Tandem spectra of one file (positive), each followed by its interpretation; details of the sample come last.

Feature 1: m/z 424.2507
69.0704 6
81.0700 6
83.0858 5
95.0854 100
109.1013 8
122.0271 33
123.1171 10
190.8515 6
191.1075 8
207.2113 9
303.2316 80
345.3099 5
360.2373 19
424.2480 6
Ion formula probably C23H38NO4S+. Elutes at 338 s.
Peaks: 424.2480: C23H38NO4S+ precursor | 303.2316: C20H31O2+ | 207.2113: C15H27+ | 123.1171: C9H15+ | 122.0271: C3H8NO2S+ | 109.1013: C8H13+ | 95.0854: C7H11+ | 83.0858: C6H11+ | 81.0700: C6H9+ | 69.0704: C5H9+

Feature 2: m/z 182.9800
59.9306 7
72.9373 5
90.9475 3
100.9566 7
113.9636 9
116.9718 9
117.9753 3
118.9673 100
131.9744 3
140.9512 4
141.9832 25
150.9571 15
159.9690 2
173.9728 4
Reads as inorganic or metal-containing ion. Elutes at 344 s.

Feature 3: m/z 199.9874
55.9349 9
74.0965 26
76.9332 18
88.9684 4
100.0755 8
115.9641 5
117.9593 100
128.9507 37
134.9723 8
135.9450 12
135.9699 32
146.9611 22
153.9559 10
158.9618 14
Reads as inorganic or metal-containing ion. Elutes at 342 s.

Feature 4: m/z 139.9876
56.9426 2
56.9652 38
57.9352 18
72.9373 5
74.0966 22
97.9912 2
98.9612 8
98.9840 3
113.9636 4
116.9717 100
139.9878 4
Reads as inorganic or metal-containing ion. Elutes at 347 s.

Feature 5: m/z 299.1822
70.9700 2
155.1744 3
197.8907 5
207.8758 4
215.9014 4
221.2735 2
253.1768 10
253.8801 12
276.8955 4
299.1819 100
Reads as inorganic or metal-containing ion. This scan alone may not settle the call. Elutes at 338 s.

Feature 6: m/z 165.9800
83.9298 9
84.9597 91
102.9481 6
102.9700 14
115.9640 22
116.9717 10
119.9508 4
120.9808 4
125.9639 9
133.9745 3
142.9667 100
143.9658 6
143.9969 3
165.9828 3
Reads as inorganic or metal-containing ion. Elutes at 348 s.

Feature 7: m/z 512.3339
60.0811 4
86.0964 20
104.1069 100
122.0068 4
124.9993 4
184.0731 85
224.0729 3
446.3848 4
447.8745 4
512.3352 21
Tentatively the lipid LPC 16:0;O (C24H50NO8P, [M+H]+). Elutes at 343 s.
Peaks: 512.3352: C24H51NO8P+ precursor | 184.0731: C5H15NO4P+ | 124.9993: C2H6O4P+ | 104.1069: C5H14NO+ | 86.0964: C5H12N+

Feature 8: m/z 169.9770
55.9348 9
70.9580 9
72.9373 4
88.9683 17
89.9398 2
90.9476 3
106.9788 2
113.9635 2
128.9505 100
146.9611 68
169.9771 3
Reads as inorganic or metal-containing ion. Elutes at 339 s.

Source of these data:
Species: Mus musculus
MS platform: Q Exactive
Method: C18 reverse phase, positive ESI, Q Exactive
Extract: methanol-water (1:1)
Sex: female
Material: bladder
Dataset: ABX 3D Mouse Plates 17-21
Keywords: Antibiotics, mouse models
